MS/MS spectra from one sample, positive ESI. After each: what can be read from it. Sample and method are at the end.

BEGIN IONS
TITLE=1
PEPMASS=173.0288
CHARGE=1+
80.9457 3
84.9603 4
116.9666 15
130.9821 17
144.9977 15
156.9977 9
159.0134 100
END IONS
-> Probably not a sample metabolite as such: magnesium adduct ion, MgC4H6N4ONa+.

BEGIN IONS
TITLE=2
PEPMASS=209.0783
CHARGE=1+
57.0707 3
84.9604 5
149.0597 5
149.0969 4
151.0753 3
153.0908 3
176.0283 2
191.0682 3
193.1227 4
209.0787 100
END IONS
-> Best ion formula, uncertain: C9H14NaO4+. The call may need more than this one scan.

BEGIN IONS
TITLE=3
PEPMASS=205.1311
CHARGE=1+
57.0709 4 C4H9+
84.9604 16
149.0236 6
175.0019 4
177.0438 11
178.1205 81 C9H17NNaO+ (HCN lost)
190.9965 19
195.0548 6
196.1307 4
205.1315 100 C10H18N2NaO+ precursor
END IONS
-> Best ion formula, uncertain: C10H18N2NaO+.

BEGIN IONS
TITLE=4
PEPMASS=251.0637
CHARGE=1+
135.0168 100 C4H4N2NaO2+
139.0368 11 C5H8NaO3+
251.0640 43 C9H12N2NaO5+ precursor
END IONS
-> [M+Na]+ of C9H12N2O5; best candidate, uncertain: deoxyuridine, O=c1ccn(C2CC(O)C(CO)O2)c(=O)[nH]1.
Possible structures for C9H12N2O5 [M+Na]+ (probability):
  deoxyuridine, O=c1ccn(C2CC(O)C(CO)O2)c(=O)[nH]1 63%
  not listed 37%

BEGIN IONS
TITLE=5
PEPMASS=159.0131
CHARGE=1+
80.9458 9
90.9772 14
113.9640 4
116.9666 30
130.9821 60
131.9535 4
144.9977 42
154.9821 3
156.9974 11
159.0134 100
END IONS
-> Reads as inorganic or metal-containing ion.

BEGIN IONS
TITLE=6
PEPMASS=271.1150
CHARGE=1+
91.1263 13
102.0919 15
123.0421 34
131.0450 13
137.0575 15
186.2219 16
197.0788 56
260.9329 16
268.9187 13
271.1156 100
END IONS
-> Best ion formula, uncertain: C11H20NaO6+. The call may need more than this one scan.

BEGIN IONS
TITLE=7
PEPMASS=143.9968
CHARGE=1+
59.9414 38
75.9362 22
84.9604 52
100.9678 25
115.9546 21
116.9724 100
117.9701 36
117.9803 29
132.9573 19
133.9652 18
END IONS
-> Reads as inorganic or metal-containing ion.

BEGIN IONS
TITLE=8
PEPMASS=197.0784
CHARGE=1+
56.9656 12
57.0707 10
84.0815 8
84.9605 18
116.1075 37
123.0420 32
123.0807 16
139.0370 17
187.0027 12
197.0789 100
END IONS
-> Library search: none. No formula scored well.

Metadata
MS platform: Q Exactive
Preparation in this study: Chemical standards in a 96-well plate, analysed by LC-MS/MS on a Q Exactive, positive mode (p).
Study design: A plate of chemical standards run on a Q Exactive to build reference MS/MS spectra for the GNPS library using the MSMS-Chooser workflow. Each well holds a different standard, so there is no experimental comparison.
Method: Q Exactive, positive mode, LC-MS/MS
Run type: standard
Project: MSMS-Chooser - GNPS00006
Repository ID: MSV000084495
